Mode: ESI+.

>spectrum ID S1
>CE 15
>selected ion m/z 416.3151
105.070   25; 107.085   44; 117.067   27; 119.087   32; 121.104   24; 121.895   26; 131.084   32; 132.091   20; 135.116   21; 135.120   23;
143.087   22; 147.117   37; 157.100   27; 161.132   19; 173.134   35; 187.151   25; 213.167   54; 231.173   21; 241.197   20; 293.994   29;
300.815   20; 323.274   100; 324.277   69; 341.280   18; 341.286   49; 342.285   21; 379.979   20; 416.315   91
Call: Ion formula probably C26H42NO3+. tR 453 s.

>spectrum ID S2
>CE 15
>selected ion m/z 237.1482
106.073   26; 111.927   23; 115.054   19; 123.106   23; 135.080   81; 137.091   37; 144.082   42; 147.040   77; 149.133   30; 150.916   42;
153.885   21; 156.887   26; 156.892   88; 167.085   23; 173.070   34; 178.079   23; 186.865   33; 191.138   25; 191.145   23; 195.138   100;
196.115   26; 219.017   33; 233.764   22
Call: Ion formula probably C14H21O3+. Much of the strong signal is not assigned to this ion. tR 450 s.

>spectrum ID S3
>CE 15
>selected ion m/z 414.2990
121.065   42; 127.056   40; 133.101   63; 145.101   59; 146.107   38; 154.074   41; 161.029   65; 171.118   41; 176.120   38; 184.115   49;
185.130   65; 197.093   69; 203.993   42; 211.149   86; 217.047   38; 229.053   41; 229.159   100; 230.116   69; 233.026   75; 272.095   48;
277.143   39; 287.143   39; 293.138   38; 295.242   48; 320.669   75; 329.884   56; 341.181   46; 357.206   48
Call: The ion is C26H40NO3+. This scan alone may not settle the call. Much of the strong signal is not assigned to this ion. tR 425 s.

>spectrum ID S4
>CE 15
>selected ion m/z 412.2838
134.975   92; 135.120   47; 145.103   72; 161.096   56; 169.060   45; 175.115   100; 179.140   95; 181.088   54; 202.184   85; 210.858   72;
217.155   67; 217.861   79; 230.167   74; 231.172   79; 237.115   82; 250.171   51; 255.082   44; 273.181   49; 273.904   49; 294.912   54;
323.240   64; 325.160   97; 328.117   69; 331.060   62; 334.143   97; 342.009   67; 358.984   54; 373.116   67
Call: Ion formula probably C26H38NO3+. This scan alone may not settle the call. Much of the strong signal is not assigned to this ion. tR 443 s.

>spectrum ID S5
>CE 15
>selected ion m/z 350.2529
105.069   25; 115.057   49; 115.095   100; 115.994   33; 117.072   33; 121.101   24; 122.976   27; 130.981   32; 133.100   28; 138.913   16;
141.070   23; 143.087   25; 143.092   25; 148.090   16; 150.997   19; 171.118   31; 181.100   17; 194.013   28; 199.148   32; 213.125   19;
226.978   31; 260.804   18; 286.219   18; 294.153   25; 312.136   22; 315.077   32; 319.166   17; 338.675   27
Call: By mass alone: 143.092 C5H11N4O+, 121.101 C9H13+. tR 452 s.

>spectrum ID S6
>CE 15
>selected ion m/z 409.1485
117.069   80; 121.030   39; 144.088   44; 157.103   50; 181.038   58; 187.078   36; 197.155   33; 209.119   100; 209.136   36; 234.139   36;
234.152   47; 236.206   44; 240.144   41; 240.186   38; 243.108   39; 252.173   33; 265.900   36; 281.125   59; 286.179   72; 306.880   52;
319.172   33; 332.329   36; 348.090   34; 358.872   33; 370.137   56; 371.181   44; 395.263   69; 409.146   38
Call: Ion formula probably C20H25O9+. This ion alone may not settle the call. Much of the strong signal is not assigned to this ion. tR 423 s.

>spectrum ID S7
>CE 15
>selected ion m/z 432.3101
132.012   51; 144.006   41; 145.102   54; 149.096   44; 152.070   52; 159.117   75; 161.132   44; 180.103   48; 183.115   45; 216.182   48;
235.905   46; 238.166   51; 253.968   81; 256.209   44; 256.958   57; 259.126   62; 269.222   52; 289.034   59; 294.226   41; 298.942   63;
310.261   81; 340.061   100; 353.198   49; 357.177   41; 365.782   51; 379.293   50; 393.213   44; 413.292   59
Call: The ion is C26H42NO4+. This scan alone may not settle the call. Much of the strong signal is not assigned to this ion. tR 432 s.

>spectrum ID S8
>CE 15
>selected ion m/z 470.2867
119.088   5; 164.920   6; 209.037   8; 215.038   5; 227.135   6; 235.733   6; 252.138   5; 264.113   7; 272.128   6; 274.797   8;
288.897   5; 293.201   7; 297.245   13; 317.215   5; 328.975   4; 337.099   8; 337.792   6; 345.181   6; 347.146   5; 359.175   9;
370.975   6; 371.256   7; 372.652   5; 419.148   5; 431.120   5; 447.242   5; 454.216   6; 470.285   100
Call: Ion formula probably C26H41NNaO5+. This scan alone may not settle the call. tR 433 s.

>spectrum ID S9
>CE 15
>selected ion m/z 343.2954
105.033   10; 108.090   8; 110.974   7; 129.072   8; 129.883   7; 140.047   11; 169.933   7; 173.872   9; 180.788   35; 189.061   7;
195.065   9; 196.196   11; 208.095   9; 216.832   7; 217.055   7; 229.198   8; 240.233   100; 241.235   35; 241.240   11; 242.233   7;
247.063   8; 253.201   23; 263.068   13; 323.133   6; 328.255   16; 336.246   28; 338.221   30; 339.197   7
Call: Ion formula probably C19H39N2O3+. Much of the strong signal is not assigned to this ion. tR 442 s.

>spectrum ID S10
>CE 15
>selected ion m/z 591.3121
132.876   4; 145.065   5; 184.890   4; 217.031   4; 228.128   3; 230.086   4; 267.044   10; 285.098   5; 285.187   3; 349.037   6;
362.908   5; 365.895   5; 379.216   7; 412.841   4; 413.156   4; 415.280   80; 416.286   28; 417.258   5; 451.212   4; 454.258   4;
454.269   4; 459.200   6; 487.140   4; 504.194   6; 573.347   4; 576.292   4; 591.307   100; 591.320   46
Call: Ion formula probably C30H48NaO10+. tR 440 s.
Annotated peaks: 591.320 C30H48NaO10+ (precursor) | 459.200 C23H32NaO8+ | 417.258 C23H38NaO5+ | 415.280 C24H40NaO4+ | 285.187 C19H25O2+ | 285.098 C13H17O7+ | 217.031 C6H10NaO7+ | 145.065 C10H9O+

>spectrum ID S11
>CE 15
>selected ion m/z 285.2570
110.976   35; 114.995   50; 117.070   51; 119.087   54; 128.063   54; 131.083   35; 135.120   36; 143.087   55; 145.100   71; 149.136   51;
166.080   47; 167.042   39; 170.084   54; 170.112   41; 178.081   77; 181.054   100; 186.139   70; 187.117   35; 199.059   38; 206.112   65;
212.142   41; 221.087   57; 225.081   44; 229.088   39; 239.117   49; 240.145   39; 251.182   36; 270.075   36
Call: Ion formula probably C21H33+. This scan alone may not settle the call. Much of the strong signal is not assigned to this ion. tR 431 s.

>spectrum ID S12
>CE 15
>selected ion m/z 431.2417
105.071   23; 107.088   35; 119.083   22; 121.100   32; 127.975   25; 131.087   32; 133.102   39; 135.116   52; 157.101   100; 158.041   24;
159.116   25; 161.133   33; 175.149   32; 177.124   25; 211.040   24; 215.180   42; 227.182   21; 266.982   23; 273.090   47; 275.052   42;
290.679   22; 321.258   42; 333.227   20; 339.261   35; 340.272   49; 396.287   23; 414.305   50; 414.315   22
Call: Ion formula probably C25H35O6+. Much of the strong signal is not assigned to this ion. tR 423 s.

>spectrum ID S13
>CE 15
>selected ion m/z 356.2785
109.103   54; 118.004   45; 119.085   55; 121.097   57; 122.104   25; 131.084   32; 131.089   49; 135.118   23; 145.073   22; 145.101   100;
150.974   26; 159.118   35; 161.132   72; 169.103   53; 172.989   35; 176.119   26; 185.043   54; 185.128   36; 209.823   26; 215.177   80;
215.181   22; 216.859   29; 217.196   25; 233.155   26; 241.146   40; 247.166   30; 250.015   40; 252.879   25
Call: Ion formula probably C20H38NO4+. Much of the strong signal is not assigned to this ion. tR 443 s.

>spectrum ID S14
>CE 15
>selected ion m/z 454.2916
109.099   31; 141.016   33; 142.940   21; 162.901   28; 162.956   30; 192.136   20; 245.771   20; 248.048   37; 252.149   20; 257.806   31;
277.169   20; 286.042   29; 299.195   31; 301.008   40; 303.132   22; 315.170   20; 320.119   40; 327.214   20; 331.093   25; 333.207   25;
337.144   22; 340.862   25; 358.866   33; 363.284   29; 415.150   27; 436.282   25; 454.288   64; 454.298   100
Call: The ion is C26H41NNaO4+. This ion alone may not settle the call. Much of the strong signal is not assigned to this ion. tR 426 s.

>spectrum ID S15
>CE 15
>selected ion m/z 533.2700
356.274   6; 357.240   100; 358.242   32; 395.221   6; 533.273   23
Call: Ion formula probably C27H42NaO9+. This scan alone may not settle the call. tR 425 s.
Annotated peaks: 533.273 C27H42NaO9+ (precursor) | 357.240 C21H34NaO3+

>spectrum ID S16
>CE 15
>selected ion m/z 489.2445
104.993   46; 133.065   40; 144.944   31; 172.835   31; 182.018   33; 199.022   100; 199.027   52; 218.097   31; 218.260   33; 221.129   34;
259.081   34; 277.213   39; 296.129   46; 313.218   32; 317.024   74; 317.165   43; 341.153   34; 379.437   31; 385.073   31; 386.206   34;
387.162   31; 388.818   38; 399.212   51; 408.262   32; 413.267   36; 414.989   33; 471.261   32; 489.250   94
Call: Ion formula probably C25H38NaO8+. This scan alone may not settle the call. Much of the strong signal is not assigned to this ion. tR 422 s.

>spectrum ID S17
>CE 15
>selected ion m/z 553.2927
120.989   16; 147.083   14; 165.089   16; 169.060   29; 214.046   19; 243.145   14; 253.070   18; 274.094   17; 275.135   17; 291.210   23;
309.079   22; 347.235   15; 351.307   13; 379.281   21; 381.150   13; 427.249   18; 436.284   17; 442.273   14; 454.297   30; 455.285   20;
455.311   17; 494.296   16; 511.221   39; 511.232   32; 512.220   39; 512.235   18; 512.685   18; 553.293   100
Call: Ion formula probably C27H46NaO10+. This ion alone may not settle the call. tR 418 s.

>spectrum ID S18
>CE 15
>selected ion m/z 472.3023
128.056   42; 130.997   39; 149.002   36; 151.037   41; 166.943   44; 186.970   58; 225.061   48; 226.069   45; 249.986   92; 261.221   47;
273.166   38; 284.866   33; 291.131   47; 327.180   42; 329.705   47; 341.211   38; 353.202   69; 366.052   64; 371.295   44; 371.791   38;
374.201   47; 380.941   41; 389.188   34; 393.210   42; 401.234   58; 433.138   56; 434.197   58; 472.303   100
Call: Ion formula probably C26H43NNaO5+. This scan alone may not settle the call. tR 430 s.

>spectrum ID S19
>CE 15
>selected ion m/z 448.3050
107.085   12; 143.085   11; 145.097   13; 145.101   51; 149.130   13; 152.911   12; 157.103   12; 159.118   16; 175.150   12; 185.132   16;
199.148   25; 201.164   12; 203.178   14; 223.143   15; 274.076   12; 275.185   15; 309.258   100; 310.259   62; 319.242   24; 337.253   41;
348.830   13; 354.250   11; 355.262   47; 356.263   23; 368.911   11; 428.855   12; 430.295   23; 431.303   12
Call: C26H42NO5+; most likely C26H41NO5 as [M+H]+. No structure assigned. Likely class: Steroids and steroid derivatives. tR 433 s.
Annotated peaks: 430.295 C26H40NO4+ (H2O lost) | 355.262 C24H35O2+ (C2H7NO3 lost) | 337.253 C24H33O+ | 319.242 C24H31+ | 309.258 C23H33+ | 275.185 C14H27O5+ | 203.178 C15H23+ | 201.164 C15H21+ | 199.148 C15H19+ | 185.132 C14H17+ | 159.118 C12H15+ | 145.101 C11H13+ | 143.085 C11H11+ | 107.085 C8H11+
Chance of each structure for C26H41NO5 [M+H]+: CC(CCC(=O)NCC(=O)O)C1CCC2C3CCC4CC(O)CCC4(C)C3CC(=O)C12C (in silico), p=0.18 | something else, p=0.82

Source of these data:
MS platform: Waters SYNAPT G2-S
